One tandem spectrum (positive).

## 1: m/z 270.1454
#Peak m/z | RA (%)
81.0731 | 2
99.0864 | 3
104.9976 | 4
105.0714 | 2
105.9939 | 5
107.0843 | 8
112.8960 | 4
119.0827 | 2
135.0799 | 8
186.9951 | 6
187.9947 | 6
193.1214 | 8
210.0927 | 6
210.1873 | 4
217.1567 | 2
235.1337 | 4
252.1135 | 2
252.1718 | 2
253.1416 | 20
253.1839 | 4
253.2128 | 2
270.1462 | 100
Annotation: Fragments with one fitting formula: 107.0843 C8H11+. No formula scored well. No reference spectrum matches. Observed at 0.5 min.

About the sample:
Organism or sample type: Mus musculus
Study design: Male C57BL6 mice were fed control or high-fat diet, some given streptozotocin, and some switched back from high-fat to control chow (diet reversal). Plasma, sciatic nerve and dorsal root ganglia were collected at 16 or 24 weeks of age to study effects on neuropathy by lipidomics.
Sample metadata: strain: C57BL/6; material: plasma; time: 24 weeks of age; treatment: high-fat diet plus streptozotocin
Title: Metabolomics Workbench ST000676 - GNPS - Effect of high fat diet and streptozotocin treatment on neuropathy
